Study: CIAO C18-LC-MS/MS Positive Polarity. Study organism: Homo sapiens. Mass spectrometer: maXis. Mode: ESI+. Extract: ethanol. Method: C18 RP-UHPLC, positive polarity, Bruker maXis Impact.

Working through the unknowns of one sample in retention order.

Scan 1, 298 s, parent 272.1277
272.128, 100 = C16H18NO3+ precursor | 258.107, 10 | 257.104, 66 = C15H15NO3+• | 254.114, 10 | 226.121, 21 | 213.112, 36 | 212.107, 71 = C14H14NO+ (loss of C2H4O2) | 211.096, 15 | 210.087, 7 | 200.109, 7 | 199.099, 36 = C13H13NO+• | 198.091, 19 = C13H12NO+ (loss of C3H6O2) | 197.086, 12 | 159.117, 7 = C12H15+ (loss of C4H3NO3) | 144.047, 9 | 139.005, 9 | 123.080, 13 | 97.064, 9.
Assignment: Tentative composition C16H18NO3+. This spectrum alone may not be enough to confirm it. Confidence 0.71.

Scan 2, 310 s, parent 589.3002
589.300, 27 = C33H41N4O6+ precursor | 467.234, 7 | 466.229, 31 | 465.223, 85 = C26H31N3O5+• | 464.217, 100 = C26H30N3O5+ (loss of C7H11NO) | 447.214, 8 | 422.238, 6 | 421.236, 22 | 407.215, 6 | 406.212, 20 = C24H28N3O3+ (loss of C9H13NO3) | 405.205, 8 | 392.197, 15 = C23H26N3O3+ (loss of C10H15NO3) | 349.209, 6 | 348.207, 24 = C22H26N3O+ | 346.191, 15 = C22H24N3O+ | 343.164, 9 = C19H23N2O4+ | 333.183, 8 | 299.139, 6 = C17H19N2O3+.
Assignment: Ion C33H41N4O6+, likely [M+H]+ of C33H40N4O6; structure open. Class: Tetrapyrroles and derivatives. Confidence 0.87.
Candidates for C33H40N4O6 [M+H]+, with the chance of each: CC=C1C(=CC2=NC(=Cc3[nH]c(CC4NC(=O)C(CC)=C4C)c(C)c3CCC(=O)O)C(CCC(=O)O)=C2C)NC(=O)C1C (in silico) 0.13; not listed 0.87

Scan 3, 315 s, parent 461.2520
407.219, 63 = C26H31O4+ (loss of 3 H2O) | 389.208, 81 | 379.226, 38 = C25H31O3+ (loss of CH6O4) | 365.174, 37 = C23H25O4+ (loss of C3H12O3) | 361.214, 58 = C25H29O2+ (loss of CH8O5) | 347.163, 35 = C23H23O3+ (loss of C3H14O4) | 305.152, 37 | 237.126, 44 = C17H17O+ | 211.112, 44 = C15H15O+ | 203.069, 39 = C12H11O3+ | 199.112, 35 = C14H15O+ | 197.094, 34 | 173.097, 49 = C12H13O+ | 161.096, 35 = C11H13O+ | 157.101, 40 = C12H13+ | 145.064, 38 = C10H9O+ | 123.080, 38 | 95.050, 100 = C6H7O+.
Assignment: Ion C26H37O7+, likely [M+H]+ of C26H36O7; structure open. Confidence 0.75.

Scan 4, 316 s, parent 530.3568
530.357, 59 = C30H48N3O5+ precursor | 514.353, 4 | 513.350, 18 | 512.346, 55 = C30H46N3O4+ (loss of H2O) | 495.340, 14 | 494.336, 43 = C30H44N3O3+ (loss of 2 H2O) | 448.332, 5 = C29H42N3O+ (loss of CH6O4) | 339.266, 4 | 321.255, 4 = C19H33N2O2+ | 267.122, 3 | 209.079, 8 | 181.082, 5 = C5H13N2O5+ | 165.052, 4 | 159.114, 3 | 157.080, 6 | 156.076, 100 = C6H10N3O2+ | 123.041, 8 | 110.071, 22 = C5H8N3+.
Assignment: Tentatively His-CDCA, CC(CCC(=O)NC(Cc1cnc[nH]1)C(=O)O)C1CCC2C3C(O)CC4CC(O)CCC4(C)C3CCC12C or a related isomer (C30H47N3O5, [M+H]+). Class: Steroids and steroid derivatives. Confidence 0.58.

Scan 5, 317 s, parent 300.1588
243.149, 75 | 230.139, 12 | 229.132, 7 | 228.125, 11 | 216.074, 6 | 215.153, 7 | 215.117, 13 | 215.070, 28 = C13H11O3+ (loss of C5H11N) | 197.060, 32 = C13H9O2+ (loss of C5H13NO) | 187.075, 18 = C12H11O2+ (loss of C6H11NO) | 170.068, 13 | 169.065, 100 = C12H9O+ (loss of C6H13NO2) | 149.059, 6 = C9H9O2+ (loss of C9H13NO) | 141.070, 76 = C11H9+ (loss of C7H13NO3) | 138.091, 8 = C8H12NO+ (loss of C10H10O2) | 131.049, 16 = C9H7O+ (loss of C9H15NO2) | 124.077, 8 | 112.075, 7 = C6H10NO+ (loss of C12H12O2).
Assignment: Tentative composition C18H22NO3+. Confidence 0.69.

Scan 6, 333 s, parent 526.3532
508.343, 36 = C29H50NO4S+ (loss of H2O) | 491.334, 28 | 490.333, 54 = C29H48NO3S+ (loss of 2 H2O) | 470.324, 12 | 370.317, 20 | 369.315, 100 = C26H41O+ (loss of C3H11NO4S) | 267.122, 10 | 255.210, 33 = C19H27+ | 254.199, 12 | 241.196, 11 = C18H25+ | 237.108, 13 | 229.196, 10 = C17H25+ | 223.095, 13 | 215.179, 10 = C16H23+ | 213.163, 16 = C16H21+ | 209.077, 14 | 201.162, 12 | 187.150, 10.
Assignment: Ion C29H52NO5S+, likely [M+H]+ of C29H51NO5S; structure open. Class: Steroids and steroid derivatives. This scan alone may not settle the call. Confidence 0.91.

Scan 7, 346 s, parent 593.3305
469.249, 3 | 468.247, 11 = C26H34N3O5+ (loss of C7H11NO) | 344.171, 11 | 343.165, 18 = C19H23N2O4+ | 304.172, 11 | 303.169, 55 = C17H23N2O3+ | 181.105, 12 | 180.102, 100 = C10H14NO2+ | 164.071, 2 | 124.076, 6 = C7H10NO+.
Assignment: Tentatively Urobilinogen, CCC1=C(C)C(Cc2[nH]c(Cc3[nH]c(CC4NC(=O)C(C)=C4CC)c(C)c3CCC(=O)O)c(CCC(=O)O)c2C)NC1=O (C33H44N4O6, [M+H]+). Class: Tetrapyrroles and derivatives. Confidence 0.69.
Candidates for C33H44N4O6 [M+H]+, with the chance of each: Urobilinogen, CCC1=C(C)C(Cc2[nH]c(Cc3[nH]c(CC4NC(=O)C(C)=C4CC)c(C)c3CCC(=O)O)c(CCC(=O)O)c2C)NC1=O 0.69; CCC1=C(C)C(Cc2[nH]c(Cc3[nH]c(CC4NC(=O)C(CC)=C4C)c(C)c3CCC(=O)O)c(CCC(=O)O)c2C)NC1=O 0.06; not listed 0.25

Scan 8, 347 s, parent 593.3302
469.251, 3 | 468.246, 8 = C26H34N3O5+ (loss of C7H11NO) | 345.174, 2 | 344.170, 10 = C14H24N4O6+• | 343.164, 16 = C19H23N2O4+ | 304.172, 8 | 303.169, 52 = C17H23N2O3+ | 181.105, 12 | 180.101, 100 = C10H14NO2+ | 124.076, 7 = C7H10NO+.
Assignment: Tentatively Urobilinogen, CCC1=C(C)C(Cc2[nH]c(Cc3[nH]c(CC4NC(=O)C(C)=C4CC)c(C)c3CCC(=O)O)c(CCC(=O)O)c2C)NC1=O (C33H44N4O6, [M+H]+). Class: Tetrapyrroles and derivatives. Confidence 0.69.
Candidates for C33H44N4O6 [M+H]+, with the chance of each: Urobilinogen, CCC1=C(C)C(Cc2[nH]c(Cc3[nH]c(CC4NC(=O)C(C)=C4CC)c(C)c3CCC(=O)O)c(CCC(=O)O)c2C)NC1=O 0.69; CCC1=C(C)C(Cc2[nH]c(Cc3[nH]c(CC4NC(=O)C(CC)=C4C)c(C)c3CCC(=O)O)c(CCC(=O)O)c2C)NC1=O 0.06; not listed 0.25

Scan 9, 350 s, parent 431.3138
414.309, 41 | 413.305, 100 = C27H41O3+ (loss of H2O) | 255.211, 15 = C19H27+ (loss of C8H16O4) | 241.195, 23 = C18H25+ (loss of C9H18O4) | 239.178, 15 | 227.180, 22 = C17H23+ | 213.163, 28 = C16H21+ | 209.080, 14 | 199.146, 16 | 180.101, 31 | 171.116, 15 = C13H15+ | 161.132, 22 = C12H17+ | 159.116, 39 = C12H15+ | 157.099, 13 | 145.102, 32 = C11H13+ | 131.085, 23 = C10H11+ | 123.081, 17 | 119.084, 14.
Assignment: Likely CC(CCCC(CO)C(=O)O)C1CCC2C3C(O)CC4CC(O)CCC4(C)C3CC(O)C12C or a close isomer (C27H46O6, [M+H-2H2O]+). Class: Steroids and steroid derivatives. Confidence 0.85.
Candidates for C27H46O6 [M+H-2H2O]+, with the chance of each: CC(CCCC(CO)C(=O)O)C1CCC2C3C(O)CC4CC(O)CCC4(C)C3CC(O)C12C 0.30; CC(CCC(O)C(C)C(=O)O)C1CCC2C3C(O)CC4CC(O)CCC4(C)C3CC(O)C12C 0.07; CC(CC(O)CC(C)C1CCC2C3C(O)CC4CC(O)CCC4(C)C3CC(O)C12C)C(=O)O 0.04; not listed 0.59

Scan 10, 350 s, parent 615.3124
615.312, 37 = C33H44N4NaO6+ precursor | 491.234, 3 | 490.229, 10 = C26H33N3NaO5+ (loss of C7H11NO) | 367.161, 4 | 366.151, 3 | 347.125, 3 | 329.118, 3 | 326.155, 11 | 325.151, 45 | 314.154, 20 | 313.151, 100 | 303.169, 7 | 281.162, 4 | 203.086, 6 | 202.083, 49 | 190.082, 4 | 180.101, 13 = C10H14NO2+ | 146.057, 5.
Assignment: [M+Na]+ of C33H44N4O6, probably Urobilinogen, CCC1=C(C)C(Cc2[nH]c(Cc3[nH]c(CC4NC(=O)C(C)=C4CC)c(C)c3CCC(=O)O)c(CCC(=O)O)c2C)NC1=O. Class: Tetrapyrroles and derivatives. Confidence 0.71.
Candidates for C33H44N4O6 [M+Na]+, with the chance of each: Urobilinogen, CCC1=C(C)C(Cc2[nH]c(Cc3[nH]c(CC4NC(=O)C(C)=C4CC)c(C)c3CCC(=O)O)c(CCC(=O)O)c2C)NC1=O 0.71; CCC1=C(C)C(Cc2[nH]c(Cc3[nH]c(CC4NC(=O)C(CC)=C4C)c(C)c3CCC(=O)O)c(CCC(=O)O)c2C)NC1=O 0.08; not listed 0.21

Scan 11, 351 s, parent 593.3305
469.251, 3 | 468.247, 10 = C26H34N3O5+ (loss of C7H11NO) | 345.175, 2 | 344.171, 11 = C14H24N4O6+• | 343.164, 16 = C19H23N2O4+ | 304.173, 11 | 303.169, 59 = C17H23N2O3+ | 181.105, 14 | 180.102, 100 = C10H14NO2+ | 164.070, 2 | 124.076, 8 = C7H10NO+.
Assignment: Tentatively Urobilinogen, CCC1=C(C)C(Cc2[nH]c(Cc3[nH]c(CC4NC(=O)C(C)=C4CC)c(C)c3CCC(=O)O)c(CCC(=O)O)c2C)NC1=O (C33H44N4O6, [M+H]+). Confidence 0.69.
Candidates for C33H44N4O6 [M+H]+, with the chance of each: Urobilinogen, CCC1=C(C)C(Cc2[nH]c(Cc3[nH]c(CC4NC(=O)C(C)=C4CC)c(C)c3CCC(=O)O)c(CCC(=O)O)c2C)NC1=O 0.69; CCC1=C(C)C(Cc2[nH]c(Cc3[nH]c(CC4NC(=O)C(CC)=C4C)c(C)c3CCC(=O)O)c(CCC(=O)O)c2C)NC1=O 0.06; not listed 0.25

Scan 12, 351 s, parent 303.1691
240.233, 5 | 181.104, 11 | 180.101, 100 = C10H14NO2+ (loss of C7H9NO) | 179.097, 3 | 169.085, 3 | 162.091, 3 | 139.095, 4 | 138.091, 12 = C8H12NO+ (loss of C9H11NO2) | 134.098, 4 | 125.080, 3 | 124.074, 22 | 123.080, 5 | 121.089, 9 | 120.081, 9 = C8H10N+ (loss of C9H13NO3) | 119.086, 3 | 109.099, 4 | 97.066, 4 | 95.085, 3.
Assignment: Tentative composition C17H23N2O3+. Confidence 0.53.

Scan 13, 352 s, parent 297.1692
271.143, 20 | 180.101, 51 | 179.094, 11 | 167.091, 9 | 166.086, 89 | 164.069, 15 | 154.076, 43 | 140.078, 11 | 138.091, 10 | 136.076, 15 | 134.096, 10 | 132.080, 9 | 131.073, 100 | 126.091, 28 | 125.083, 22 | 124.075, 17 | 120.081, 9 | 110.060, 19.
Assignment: Tentative composition C16H25O5+. This spectrum alone may not be enough to confirm it. Some main peaks are unassigned, so the spectrum may be mixed.

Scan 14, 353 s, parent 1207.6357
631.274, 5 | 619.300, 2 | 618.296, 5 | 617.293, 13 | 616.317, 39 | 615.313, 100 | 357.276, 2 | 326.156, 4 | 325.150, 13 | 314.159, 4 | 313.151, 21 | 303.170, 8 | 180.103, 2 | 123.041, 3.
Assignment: Ion formula C66H88N8NaO12+; adduct and structure open. Some main peaks are unassigned, so the spectrum may be mixed.

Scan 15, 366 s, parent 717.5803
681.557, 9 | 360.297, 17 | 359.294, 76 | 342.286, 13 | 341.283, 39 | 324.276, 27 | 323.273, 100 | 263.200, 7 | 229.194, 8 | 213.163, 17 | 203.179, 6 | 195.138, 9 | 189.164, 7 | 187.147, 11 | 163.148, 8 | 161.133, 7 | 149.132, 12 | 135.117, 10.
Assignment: Possibly a dimer of the ion at 359.294. By mass alone: 163.148 C12H19+, 161.133 C12H17+, 149.132 C11H17+, 135.117 C10H15+.
